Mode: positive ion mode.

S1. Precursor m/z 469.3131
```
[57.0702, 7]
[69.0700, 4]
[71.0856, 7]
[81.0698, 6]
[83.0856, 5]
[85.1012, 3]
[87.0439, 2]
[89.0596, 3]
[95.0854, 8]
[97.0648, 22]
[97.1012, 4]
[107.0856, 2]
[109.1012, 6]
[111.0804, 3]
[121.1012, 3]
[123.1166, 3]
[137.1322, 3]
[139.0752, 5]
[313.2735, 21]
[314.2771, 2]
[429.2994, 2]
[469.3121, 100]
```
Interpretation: Tentative composition C24H46NaO7+. RT = 8.1 min.
Peak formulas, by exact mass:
- 57.0702: C4H9+
- 69.0700: C5H9+
- 71.0856: C5H11+
- 81.0698: C6H9+
- 83.0856: C6H11+
- 85.1012: C6H13+
- 87.0439: C4H7O2+
- 95.0854: C7H11+
- 97.0648: C6H9O+
- 97.1012: C7H13+
- 107.0856: C8H11+
- 109.1012: C8H13+
- 111.0804: C7H11O+
- 121.1012: C9H13+
- 123.1166: C9H15+
- 137.1322: C10H17+
- 139.0752: C8H11O2+
- 313.2735: C19H37O3+
- 469.3121: C24H46NaO7+ precursor

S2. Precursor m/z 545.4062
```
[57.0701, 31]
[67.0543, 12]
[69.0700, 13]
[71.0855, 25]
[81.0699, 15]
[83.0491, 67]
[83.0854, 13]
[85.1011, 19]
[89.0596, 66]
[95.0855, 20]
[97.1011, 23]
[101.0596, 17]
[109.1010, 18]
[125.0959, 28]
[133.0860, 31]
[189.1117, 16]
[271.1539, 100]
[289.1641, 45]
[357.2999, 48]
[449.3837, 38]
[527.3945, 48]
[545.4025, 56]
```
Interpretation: Candidate ion formulas, none certain: C30H57O8+ (100% of fragment height). If right, neutral C30H56O8, [M+H]+. Assuming C30H57O8+: peaks explained: 527.3945 C30H55O7+, 449.3837 C25H53O6+, 357.2999 C21H41O4+, 289.1641 C14H25O6+, 271.1539 C14H23O5+, 189.1117 C9H17O4+, 125.0959 C8H13O+, 109.1010 C8H13+, 101.0596 C5H9O2+, 97.1011 C7H13+, 95.0855 C7H11+, 85.1011 C6H13+, 83.0854 C6H11+, 83.0491 C5H7O+, 81.0699 C6H9+, 71.0855 C5H11+, 69.0700 C5H9+, 67.0543 C5H7+, 57.0701 C4H9+. Mass differences fit H2O to 527.3945. RT = 8.3 min

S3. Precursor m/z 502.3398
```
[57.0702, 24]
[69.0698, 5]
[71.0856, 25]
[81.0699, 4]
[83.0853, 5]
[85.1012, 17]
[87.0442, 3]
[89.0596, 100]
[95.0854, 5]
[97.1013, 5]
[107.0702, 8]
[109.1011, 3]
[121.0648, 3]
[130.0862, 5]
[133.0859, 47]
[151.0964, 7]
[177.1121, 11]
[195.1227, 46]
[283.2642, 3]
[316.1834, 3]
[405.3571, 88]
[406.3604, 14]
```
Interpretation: [M+NH4]+ of C23H48O8S; a weak lead is CCCCCCCCCCCCCCCOCCOCCOCCOCCOS(=O)(=O)O or something close to it. RT = 8.2 min.
Chance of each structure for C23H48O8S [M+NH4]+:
- CCCCCCCCCCCCCCCOCCOCCOCCOCCOS(=O)(=O)O, p=0.67
- not listed, p=0.33
Peak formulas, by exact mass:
- 57.0702: C4H9+
- 69.0698: C5H9+
- 71.0856: C5H11+
- 83.0853: C6H11+
- 85.1012: C6H13+
- 89.0596: C4H9O2+
- 95.0854: C7H11+
- 97.1013: C7H13+
- 107.0702: C4H11O3+
- 133.0859: C6H13O3+
- 151.0964: C6H15O4+
- 177.1121: C8H17O4+
- 195.1227: C8H19O5+
- 405.3571: C23H49O5+

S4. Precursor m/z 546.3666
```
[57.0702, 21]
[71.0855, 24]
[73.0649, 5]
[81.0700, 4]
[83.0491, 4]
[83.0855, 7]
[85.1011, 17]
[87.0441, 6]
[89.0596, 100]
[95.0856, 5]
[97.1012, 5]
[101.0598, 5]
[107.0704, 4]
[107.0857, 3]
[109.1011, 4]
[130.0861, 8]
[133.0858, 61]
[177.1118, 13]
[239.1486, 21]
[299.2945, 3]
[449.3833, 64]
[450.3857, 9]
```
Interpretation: C25H56NO9S+; most likely C25H52O9S as [M+NH4]+. No structure assigned. RT = 8.2 min.
Chance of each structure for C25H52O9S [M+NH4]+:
- CCCCCCCCCCCCCCCOCCOCCOCCOCCOCCOS(=O)(=O)O, p=0.47
- not listed, p=0.53
Peak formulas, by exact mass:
- 57.0702: C4H9+
- 71.0855: C5H11+
- 73.0649: C4H9O+
- 81.0700: C6H9+
- 83.0855: C6H11+
- 85.1011: C6H13+
- 87.0441: C4H7O2+
- 89.0596: C4H9O2+
- 95.0856: C7H11+
- 97.1012: C7H13+
- 101.0598: C5H9O2+
- 133.0858: C6H13O3+
- 177.1118: C8H17O4+
- 239.1486: C10H23O6+
- 449.3833: C25H53O6+

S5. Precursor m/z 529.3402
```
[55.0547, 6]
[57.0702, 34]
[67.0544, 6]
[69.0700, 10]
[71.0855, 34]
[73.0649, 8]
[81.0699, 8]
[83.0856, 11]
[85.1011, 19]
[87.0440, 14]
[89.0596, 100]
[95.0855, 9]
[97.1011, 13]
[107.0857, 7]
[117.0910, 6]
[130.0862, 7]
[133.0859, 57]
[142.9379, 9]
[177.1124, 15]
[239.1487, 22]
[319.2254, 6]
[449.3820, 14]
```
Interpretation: Tentative composition C25H53O9S+. This ion alone may not settle the call. RT = 8.3 min.
Peak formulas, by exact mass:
- 55.0547: C4H7+
- 57.0702: C4H9+
- 67.0544: C5H7+
- 69.0700: C5H9+
- 71.0855: C5H11+
- 73.0649: C4H9O+
- 81.0699: C6H9+
- 83.0856: C6H11+
- 85.1011: C6H13+
- 87.0440: C4H7O2+
- 89.0596: C4H9O2+
- 95.0855: C7H11+
- 97.1011: C7H13+
- 107.0857: C8H11+
- 117.0910: C6H13O2+
- 133.0859: C6H13O3+
- 177.1124: C8H17O4+
- 239.1487: C10H23O6+
- 449.3820: C25H53O6+

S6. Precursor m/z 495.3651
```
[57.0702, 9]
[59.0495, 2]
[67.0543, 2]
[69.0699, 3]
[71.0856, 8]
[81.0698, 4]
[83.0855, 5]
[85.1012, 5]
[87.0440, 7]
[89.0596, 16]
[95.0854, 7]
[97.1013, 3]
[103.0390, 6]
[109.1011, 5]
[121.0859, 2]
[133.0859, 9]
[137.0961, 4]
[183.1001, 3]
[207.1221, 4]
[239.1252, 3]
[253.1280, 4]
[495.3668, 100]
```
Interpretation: Tentative composition C27H52NaO6+. RT = 8.7 min.
Peak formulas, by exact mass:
- 57.0702: C4H9+
- 59.0495: C3H7O+
- 67.0543: C5H7+
- 69.0699: C5H9+
- 71.0856: C5H11+
- 81.0698: C6H9+
- 83.0855: C6H11+
- 85.1012: C6H13+
- 87.0440: C4H7O2+
- 95.0854: C7H11+
- 97.1013: C7H13+
- 103.0390: C4H7O3+
- 109.1011: C8H13+
- 121.0859: C5H13O3+
- 137.0961: C9H13O+
- 207.1221: C9H19O5+
- 239.1252: C11H20NaO4+
- 495.3668: C27H52NaO6+ precursor

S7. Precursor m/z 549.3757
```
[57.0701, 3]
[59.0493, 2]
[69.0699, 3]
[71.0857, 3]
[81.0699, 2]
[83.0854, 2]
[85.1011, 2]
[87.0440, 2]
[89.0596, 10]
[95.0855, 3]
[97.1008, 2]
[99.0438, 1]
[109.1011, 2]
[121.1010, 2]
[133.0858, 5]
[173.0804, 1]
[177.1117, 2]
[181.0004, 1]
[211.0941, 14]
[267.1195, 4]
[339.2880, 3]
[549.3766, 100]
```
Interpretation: Tentative composition C30H54NaO7+. RT = 8.7 min.
Peak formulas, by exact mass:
- 57.0701: C4H9+
- 59.0493: C3H7O+
- 69.0699: C5H9+
- 71.0857: C5H11+
- 81.0699: C6H9+
- 83.0854: C6H11+
- 85.1011: C6H13+
- 87.0440: C4H7O2+
- 95.0855: C7H11+
- 97.1008: C7H13+
- 99.0438: C5H7O2+
- 109.1011: C8H13+
- 121.1010: C9H13+
- 173.0804: C8H13O4+
- 211.0941: C9H16NaO4+
- 267.1195: C12H20NaO5+
- 549.3766: C30H54NaO7+ precursor

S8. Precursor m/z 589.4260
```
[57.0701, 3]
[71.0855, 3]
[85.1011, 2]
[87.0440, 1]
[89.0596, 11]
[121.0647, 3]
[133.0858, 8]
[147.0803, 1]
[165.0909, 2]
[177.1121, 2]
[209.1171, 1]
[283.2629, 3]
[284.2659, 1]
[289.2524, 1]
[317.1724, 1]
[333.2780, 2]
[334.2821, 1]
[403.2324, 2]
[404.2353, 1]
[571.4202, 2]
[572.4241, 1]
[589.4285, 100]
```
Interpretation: C30H62NaO9+; most likely C30H62O9 as [M+Na]+. No structure assigned. This ion alone may not settle the call. RT = 8.0 min.
Peak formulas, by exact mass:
- 57.0701: C4H9+
- 71.0855: C5H11+
- 85.1011: C6H13+
- 87.0440: C4H7O2+
- 89.0596: C4H9O2+
- 121.0647: C8H9O+
- 133.0858: C6H13O3+
- 147.0803: C10H11O+
- 165.0909: C10H13O2+
- 177.1121: C8H17O4+
- 209.1171: C12H17O3+
- 283.2629: C18H35O2+
- 289.2524: C20H33O+
- 589.4285: C30H62NaO9+ precursor

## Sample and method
Source given for the study: built environment
Acquired on: Q Exactive
Setting: teaching building
Surface location: stair_handrail
Method: C18 positive ESI Q Exactive Plus
Material: metal surface swab
Extract: 50% ethanol
Data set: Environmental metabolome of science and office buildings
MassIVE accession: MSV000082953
